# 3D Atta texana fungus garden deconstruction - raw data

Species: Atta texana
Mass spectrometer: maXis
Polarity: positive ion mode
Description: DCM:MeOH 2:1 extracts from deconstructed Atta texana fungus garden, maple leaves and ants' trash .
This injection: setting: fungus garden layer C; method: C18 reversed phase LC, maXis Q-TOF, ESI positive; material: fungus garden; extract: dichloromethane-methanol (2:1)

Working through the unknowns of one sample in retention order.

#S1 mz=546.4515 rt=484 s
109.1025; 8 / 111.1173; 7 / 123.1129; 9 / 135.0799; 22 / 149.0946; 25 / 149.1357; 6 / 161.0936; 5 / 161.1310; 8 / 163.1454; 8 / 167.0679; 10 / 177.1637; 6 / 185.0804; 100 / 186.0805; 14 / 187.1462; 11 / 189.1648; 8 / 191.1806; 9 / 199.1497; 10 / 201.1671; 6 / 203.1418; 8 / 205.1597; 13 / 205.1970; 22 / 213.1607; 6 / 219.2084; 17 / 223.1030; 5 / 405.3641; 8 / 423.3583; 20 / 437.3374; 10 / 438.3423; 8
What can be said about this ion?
Tentative composition C34H60NO4+. A better scan would help confirm this.
Fragment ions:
  203.1418: C14H19O+
  185.0804: C9H13O4+
  177.1637: C13H21+
  135.0799: C9H11O+
  111.1173: C8H15+

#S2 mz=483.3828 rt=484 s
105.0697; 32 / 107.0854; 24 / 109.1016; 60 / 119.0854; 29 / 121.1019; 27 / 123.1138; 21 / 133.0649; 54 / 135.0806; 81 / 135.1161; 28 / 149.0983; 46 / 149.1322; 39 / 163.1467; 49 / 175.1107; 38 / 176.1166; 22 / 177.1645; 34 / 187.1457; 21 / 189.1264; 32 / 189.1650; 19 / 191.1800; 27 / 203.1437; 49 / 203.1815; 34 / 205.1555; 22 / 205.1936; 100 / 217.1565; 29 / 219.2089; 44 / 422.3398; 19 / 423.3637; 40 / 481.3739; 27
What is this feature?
Ion C32H51O3+, likely [M+H]+ of C32H50O3; structure open.

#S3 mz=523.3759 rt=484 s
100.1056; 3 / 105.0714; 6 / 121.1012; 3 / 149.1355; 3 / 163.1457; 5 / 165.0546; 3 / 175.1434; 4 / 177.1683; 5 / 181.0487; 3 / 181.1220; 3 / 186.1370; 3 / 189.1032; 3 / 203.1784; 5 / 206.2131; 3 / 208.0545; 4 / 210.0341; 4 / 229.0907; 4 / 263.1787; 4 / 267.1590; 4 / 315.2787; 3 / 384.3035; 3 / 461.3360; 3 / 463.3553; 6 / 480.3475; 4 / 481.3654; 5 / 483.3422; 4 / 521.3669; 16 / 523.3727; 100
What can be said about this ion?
Tentative composition C32H52NaO4+. A better scan would help confirm this.

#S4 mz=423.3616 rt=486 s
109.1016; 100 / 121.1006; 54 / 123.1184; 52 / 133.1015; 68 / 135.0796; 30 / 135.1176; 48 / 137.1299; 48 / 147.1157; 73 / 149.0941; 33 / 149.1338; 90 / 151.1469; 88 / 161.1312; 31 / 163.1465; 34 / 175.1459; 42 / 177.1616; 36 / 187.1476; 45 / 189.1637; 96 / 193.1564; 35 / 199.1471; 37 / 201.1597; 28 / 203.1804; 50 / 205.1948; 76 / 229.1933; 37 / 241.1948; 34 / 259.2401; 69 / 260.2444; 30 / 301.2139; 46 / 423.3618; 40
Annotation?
Composition C30H47O+; not identified further.

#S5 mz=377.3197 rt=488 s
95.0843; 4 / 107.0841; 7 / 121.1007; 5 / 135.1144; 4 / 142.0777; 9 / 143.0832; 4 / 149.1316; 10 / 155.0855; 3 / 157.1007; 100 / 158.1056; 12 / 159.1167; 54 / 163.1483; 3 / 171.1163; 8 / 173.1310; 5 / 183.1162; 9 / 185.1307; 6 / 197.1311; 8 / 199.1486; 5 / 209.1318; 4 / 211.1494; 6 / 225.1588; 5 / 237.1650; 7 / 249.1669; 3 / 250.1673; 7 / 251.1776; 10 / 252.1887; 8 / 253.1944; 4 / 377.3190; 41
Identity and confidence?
Tentative composition C28H41+.
Fragment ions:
  377.3190: C28H41+ (precursor)
  209.1318: C16H17+
  199.1486: C15H19+
  183.1162: C14H15+
  171.1163: C13H15+
  159.1167: C12H15+
  157.1007: C12H13+
  149.1316: C11H17+
  121.1007: C9H13+

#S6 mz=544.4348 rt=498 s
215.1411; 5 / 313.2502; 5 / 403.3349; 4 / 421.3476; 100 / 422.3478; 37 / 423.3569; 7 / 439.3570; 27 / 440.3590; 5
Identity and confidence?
Ion C34H58NO4+, likely [M+NH4]+ of C34H54O4; structure open. Much of the strong signal is not assigned to this ion.

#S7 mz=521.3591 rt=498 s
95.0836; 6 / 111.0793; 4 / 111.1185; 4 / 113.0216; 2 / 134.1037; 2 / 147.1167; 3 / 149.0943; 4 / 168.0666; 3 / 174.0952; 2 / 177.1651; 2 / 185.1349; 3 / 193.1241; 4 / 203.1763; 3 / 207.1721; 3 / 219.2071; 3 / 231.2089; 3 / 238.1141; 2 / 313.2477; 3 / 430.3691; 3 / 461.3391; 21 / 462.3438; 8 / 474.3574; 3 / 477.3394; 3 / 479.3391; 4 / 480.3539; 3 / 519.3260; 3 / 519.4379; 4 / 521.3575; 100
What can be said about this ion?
Tentative composition C32H50NaO4+.

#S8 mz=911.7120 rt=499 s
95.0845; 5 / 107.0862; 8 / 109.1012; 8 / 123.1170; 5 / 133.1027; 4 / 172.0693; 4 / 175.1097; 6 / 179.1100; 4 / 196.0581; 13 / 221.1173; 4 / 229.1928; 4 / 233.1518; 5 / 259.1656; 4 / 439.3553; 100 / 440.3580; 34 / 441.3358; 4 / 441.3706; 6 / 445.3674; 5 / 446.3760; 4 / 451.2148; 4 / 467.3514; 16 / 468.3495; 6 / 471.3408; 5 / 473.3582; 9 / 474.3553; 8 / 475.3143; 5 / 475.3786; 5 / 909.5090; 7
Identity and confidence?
Tentative composition C60H95O6+.
Fragment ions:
  475.3786: C30H51O4+
  467.3514: C31H47O3+
  445.3674: C29H49O3+
  441.3706: C30H49O2+
  441.3358: C29H45O3+
  439.3553: C30H47O2+
  221.1173: C13H17O3+
  123.1170: C9H15+
  109.1012: C8H13+
  107.0862: C8H11+
  95.0845: C7H11+

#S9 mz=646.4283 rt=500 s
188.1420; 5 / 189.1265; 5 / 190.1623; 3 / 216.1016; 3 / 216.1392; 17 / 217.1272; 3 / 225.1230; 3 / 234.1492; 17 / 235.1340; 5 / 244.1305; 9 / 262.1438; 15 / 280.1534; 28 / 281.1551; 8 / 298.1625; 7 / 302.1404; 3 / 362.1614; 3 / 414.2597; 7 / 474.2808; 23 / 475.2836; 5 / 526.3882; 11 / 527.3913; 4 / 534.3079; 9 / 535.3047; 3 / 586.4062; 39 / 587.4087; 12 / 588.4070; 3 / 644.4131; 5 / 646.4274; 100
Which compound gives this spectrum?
Ion C35H61NNaO8+, likely [M+Na]+ of C35H61NO8; structure open.
Fragment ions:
  646.4274: C35H61NNaO8+ (precursor)
  586.4062: C33H57NNaO6+ (C2H4O2 lost)
  474.2808: C25H41NNaO6+
  414.2597: C23H37NNaO4+
  298.1625: C13H25NNaO5+
  280.1534: C15H22NO4+
  262.1438: C15H20NO3+
  244.1305: C13H19NNaO2+
  234.1492: C14H20NO2+
  216.1392: C14H18NO+
  216.1016: C13H14NO2+
  189.1265: C13H17O+

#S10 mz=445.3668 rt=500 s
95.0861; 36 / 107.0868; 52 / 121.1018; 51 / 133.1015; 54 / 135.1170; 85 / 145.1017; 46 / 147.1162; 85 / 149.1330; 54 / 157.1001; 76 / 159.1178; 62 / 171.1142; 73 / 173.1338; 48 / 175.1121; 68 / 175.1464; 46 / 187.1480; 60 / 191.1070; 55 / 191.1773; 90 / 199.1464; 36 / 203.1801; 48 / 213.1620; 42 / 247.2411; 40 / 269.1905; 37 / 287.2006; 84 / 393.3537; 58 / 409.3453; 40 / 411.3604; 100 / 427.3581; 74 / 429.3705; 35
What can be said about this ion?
Composition C29H49O3+; not identified further.
Fragment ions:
  427.3581: C29H47O2+ (H2O lost)
  409.3453: C29H45O+ (2 H2O lost)
  287.2006: C19H27O2+
  247.2411: C18H31+
  203.1801: C15H23+
  191.1070: C12H15O2+
  187.1480: C14H19+
  175.1121: C12H15O+
  157.1001: C12H13+
  149.1330: C11H17+
  147.1162: C11H15+
  145.1017: C11H13+
  135.1170: C10H15+
  133.1015: C10H13+
  121.1018: C9H13+
  95.0861: C7H11+

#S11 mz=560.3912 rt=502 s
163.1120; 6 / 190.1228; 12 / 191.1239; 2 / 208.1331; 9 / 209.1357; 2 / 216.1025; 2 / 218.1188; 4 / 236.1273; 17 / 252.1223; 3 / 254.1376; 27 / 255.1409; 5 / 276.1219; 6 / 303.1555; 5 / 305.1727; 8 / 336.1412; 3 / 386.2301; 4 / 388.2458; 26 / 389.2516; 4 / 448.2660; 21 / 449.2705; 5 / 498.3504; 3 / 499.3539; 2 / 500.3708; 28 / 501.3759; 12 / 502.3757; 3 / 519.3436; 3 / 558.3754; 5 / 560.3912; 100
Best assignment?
Ion C31H55NNaO6+, likely [M+Na]+ of C31H55NO6; structure open.
Fragment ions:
  560.3912: C31H55NNaO6+ (precursor)
  500.3708: C29H51NNaO4+ (C2H4O2 lost)
  448.2660: C23H39NNaO6+
  388.2458: C21H35NNaO4+
  386.2301: C21H33NNaO4+
  336.1412: C15H23NNaO6+
  305.1727: C16H26NaO4+
  303.1555: C16H24NaO4+
  276.1219: C15H18NO4+
  254.1376: C13H20NO4+
  252.1223: C13H18NO4+
  236.1273: C13H18NO3+
  216.1025: C13H14NO2+
  208.1331: C12H18NO2+
  190.1228: C12H16NO+
  163.1120: C11H15O+

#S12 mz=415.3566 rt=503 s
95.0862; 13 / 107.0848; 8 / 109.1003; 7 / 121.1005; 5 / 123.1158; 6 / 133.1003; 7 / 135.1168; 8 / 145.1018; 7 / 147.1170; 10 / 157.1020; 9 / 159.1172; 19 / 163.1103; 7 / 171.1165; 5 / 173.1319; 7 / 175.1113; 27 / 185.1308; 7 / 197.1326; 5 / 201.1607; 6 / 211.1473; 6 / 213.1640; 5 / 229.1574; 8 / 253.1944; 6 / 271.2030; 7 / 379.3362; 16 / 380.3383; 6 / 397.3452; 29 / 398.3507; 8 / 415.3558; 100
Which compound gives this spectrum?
Ion C28H47O2+, likely [M+H]+ of C28H46O2; structure open. Likely class: Steroids and steroid derivatives.
Fragment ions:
  415.3558: C28H47O2+ (precursor)
  397.3452: C28H45O+ (H2O lost)
  379.3362: C28H43+ (2 H2O lost)
  229.1574: C16H21O+
  213.1640: C16H21+
  211.1473: C16H19+
  197.1326: C15H17+
  175.1113: C12H15O+
  173.1319: C13H17+
  171.1165: C13H15+
  159.1172: C12H15+
  157.1020: C12H13+
  147.1170: C11H15+
  145.1018: C11H13+
  135.1168: C10H15+
  133.1003: C10H13+
  123.1158: C9H15+
  121.1005: C9H13+
  109.1003: C8H13+
  107.0848: C8H11+
  95.0862: C7H11+
Ranked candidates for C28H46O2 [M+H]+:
  CC(C)C(C)CCC(C)C1CCC2C3C(C=O)=C4CC(O)CCC4(C)C3CCC12C: 0.17
  7-Ketocampesterol, CC(C)C(C)CCC(C)C1CCC2C3C(=O)C=C4CC(O)CCC4(C)C3CCC12C: 0.12
  CCC(CCCC1CCC2C3C(=O)C=C4CC(O)CCC4(C)C3CCC12C)C(C)C: 0.03
  not listed: 0.68

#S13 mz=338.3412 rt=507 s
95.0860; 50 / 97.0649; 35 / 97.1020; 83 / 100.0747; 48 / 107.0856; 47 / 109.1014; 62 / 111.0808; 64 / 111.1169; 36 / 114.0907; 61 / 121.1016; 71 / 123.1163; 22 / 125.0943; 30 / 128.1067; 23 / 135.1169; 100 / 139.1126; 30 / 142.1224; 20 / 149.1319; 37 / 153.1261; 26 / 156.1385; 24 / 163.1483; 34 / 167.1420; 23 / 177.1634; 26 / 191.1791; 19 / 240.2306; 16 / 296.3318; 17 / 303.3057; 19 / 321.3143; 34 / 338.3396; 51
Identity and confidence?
A weak lead: FA 22:1 amide, C22H43NO, [M+H]+.
Fragment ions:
  338.3396: C22H44NO+ (precursor)
  321.3143: C22H41O+ (NH3 lost)
  303.3057: C22H39+ (H2O + NH3 lost)
  296.3318: C20H42N+ (C2H2O lost)
  177.1634: C13H21+
  167.1420: C11H19O+
  163.1483: C12H19+
  156.1385: C9H18NO+
  149.1319: C11H17+
  142.1224: C8H16NO+
  135.1169: C10H15+
  128.1067: C7H14NO+
  123.1163: C9H15+
  121.1016: C9H13+
  114.0907: C6H12NO+
  111.1169: C8H15+
  111.0808: C7H11O+
  109.1014: C8H13+
  107.0856: C8H11+
  100.0747: C5H10NO+
  97.1020: C7H13+
  97.0649: C6H9O+
  95.0860: C7H11+

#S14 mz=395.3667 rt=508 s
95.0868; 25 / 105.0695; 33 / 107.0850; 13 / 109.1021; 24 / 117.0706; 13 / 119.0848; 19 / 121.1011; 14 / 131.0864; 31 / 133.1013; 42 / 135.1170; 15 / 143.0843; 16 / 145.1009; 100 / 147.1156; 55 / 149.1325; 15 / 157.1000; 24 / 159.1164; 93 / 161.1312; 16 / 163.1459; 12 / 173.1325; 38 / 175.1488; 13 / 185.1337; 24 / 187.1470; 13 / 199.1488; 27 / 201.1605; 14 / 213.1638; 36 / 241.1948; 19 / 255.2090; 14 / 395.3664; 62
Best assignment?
Tentative composition C29H47+. Likely class: Steroids and steroid derivatives.
Fragment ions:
  395.3664: C29H47+ (precursor)
  241.1948: C18H25+
  213.1638: C16H21+
  199.1488: C15H19+
  187.1470: C14H19+
  175.1488: C13H19+
  173.1325: C13H17+
  159.1164: C12H15+
  149.1325: C11H17+
  145.1009: C11H13+
  135.1170: C10H15+
  133.1013: C10H13+
  131.0864: C10H11+
  121.1011: C9H13+
  119.0848: C9H11+
  117.0706: C9H9+
  109.1021: C8H13+
  107.0850: C8H11+
  105.0695: C8H9+
Ranked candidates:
  Ikshusterol, CCC(CCC(C)C1CCC2C3C(O)C=C4CC(O)CCC4(C)C3CCC12C)C(C)C as [M+H-2H2O]+: 0.19
  Stigmast-4-ene-3,6-diol, CCC(CCC(C)C1CCC2C3CC(O)C4=CC(O)CCC4(C)C3CCC12C)C(C)C as [M+H-2H2O]+: 0.04
  CCC(CCC(C)C1CCC2C3C=CC4=CC=CCC4(C)C3CCC12C)C(C)C as [M+H]+: 0.04
  not listed: 0.73

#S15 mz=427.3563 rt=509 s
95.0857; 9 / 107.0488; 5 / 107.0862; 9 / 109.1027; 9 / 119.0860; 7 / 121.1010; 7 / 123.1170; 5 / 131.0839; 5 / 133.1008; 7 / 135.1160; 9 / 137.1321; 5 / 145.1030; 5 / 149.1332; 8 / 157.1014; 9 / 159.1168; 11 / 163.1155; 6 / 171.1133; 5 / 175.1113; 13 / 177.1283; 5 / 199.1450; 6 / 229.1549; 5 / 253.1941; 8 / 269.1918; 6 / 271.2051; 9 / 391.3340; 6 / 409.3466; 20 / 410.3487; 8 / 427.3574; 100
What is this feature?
Ion C29H47O2+, likely [M+H]+ of C29H46O2; structure open. Likely class: Steroids and steroid derivatives.
Fragment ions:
  427.3574: C29H47O2+ (precursor)
  409.3466: C29H45O+ (H2O lost)
  391.3340: C29H43+ (2 H2O lost)
  271.2051: C19H27O+
  253.1941: C19H25+
  175.1113: C12H15O+
  159.1168: C12H15+
  157.1014: C12H13+
  149.1332: C11H17+
  137.1321: C10H17+
  135.1160: C10H15+
  133.1008: C10H13+
  123.1170: C9H15+
  121.1010: C9H13+
  119.0860: C9H11+
  107.0862: C8H11+
  107.0488: C7H7O+
  95.0857: C7H11+

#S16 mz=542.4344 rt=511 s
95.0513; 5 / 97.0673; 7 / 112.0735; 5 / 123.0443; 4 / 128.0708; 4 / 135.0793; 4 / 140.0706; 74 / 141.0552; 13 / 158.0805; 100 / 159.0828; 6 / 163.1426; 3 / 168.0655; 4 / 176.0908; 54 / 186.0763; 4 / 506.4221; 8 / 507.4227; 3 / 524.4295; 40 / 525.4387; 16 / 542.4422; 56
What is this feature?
By mass alone: 141.0552 C7H9O3+, 140.0706 C7H10NO2+.

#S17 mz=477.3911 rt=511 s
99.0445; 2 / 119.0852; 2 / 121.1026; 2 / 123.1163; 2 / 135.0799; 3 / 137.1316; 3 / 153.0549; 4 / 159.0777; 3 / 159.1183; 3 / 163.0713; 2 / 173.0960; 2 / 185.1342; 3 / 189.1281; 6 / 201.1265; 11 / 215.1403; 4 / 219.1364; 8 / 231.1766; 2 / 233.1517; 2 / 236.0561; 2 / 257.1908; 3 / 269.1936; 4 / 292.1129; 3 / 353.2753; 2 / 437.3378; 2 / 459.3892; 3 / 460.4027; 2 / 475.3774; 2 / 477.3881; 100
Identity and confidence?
By mass alone: 153.0549 C8H9O3+, 137.1316 C10H17+, 123.1163 C9H15+, 119.0852 C9H11+, 99.0445 C5H7O2+.

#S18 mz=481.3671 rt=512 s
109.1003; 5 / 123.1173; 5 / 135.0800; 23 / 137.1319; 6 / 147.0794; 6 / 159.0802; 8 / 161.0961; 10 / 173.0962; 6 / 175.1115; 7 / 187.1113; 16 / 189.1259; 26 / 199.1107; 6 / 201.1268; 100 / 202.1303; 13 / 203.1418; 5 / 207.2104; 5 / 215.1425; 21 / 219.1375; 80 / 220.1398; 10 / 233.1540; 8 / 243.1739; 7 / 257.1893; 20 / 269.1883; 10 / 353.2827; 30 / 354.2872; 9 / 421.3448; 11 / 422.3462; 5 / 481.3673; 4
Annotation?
Tentative composition C32H49O3+.
Fragment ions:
  481.3673: C32H49O3+ (precursor)
  421.3448: C30H45O+ (C2H4O2 lost)
  353.2827: C25H37O+
  257.1893: C18H25O+
  243.1739: C17H23O+
  233.1540: C15H21O2+
  219.1375: C14H19O2+
  215.1425: C15H19O+
  207.2104: C15H27+
  203.1418: C14H19O+
  201.1268: C14H17O+
  199.1107: C14H15O+
  187.1113: C13H15O+
  175.1115: C12H15O+
  173.0962: C12H13O+
  161.0961: C11H13O+
  159.0802: C11H11O+
  147.0794: C10H11O+
  137.1319: C10H17+
  135.0800: C9H11O+
  123.1173: C9H15+
  109.1003: C8H13+

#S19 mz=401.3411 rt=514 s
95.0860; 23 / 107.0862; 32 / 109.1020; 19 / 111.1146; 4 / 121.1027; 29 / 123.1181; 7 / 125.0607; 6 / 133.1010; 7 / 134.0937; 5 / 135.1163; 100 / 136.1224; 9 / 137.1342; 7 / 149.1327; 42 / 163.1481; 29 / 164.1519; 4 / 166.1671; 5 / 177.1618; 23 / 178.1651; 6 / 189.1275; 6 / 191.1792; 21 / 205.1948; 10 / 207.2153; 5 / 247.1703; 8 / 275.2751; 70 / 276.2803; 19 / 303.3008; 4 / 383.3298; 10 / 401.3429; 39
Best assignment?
Ion C27H45O2+, likely [M+H]+ of C27H44O2; structure open.
Fragment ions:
  401.3429: C27H45O2+ (precursor)
  383.3298: C27H43O+ (H2O lost)
  205.1948: C15H25+
  191.1792: C14H23+
  189.1275: C13H17O+
  163.1481: C12H19+
  149.1327: C11H17+
  135.1163: C10H15+
  133.1010: C10H13+
  109.1020: C8H13+
  107.0862: C8H11+
  95.0860: C7H11+
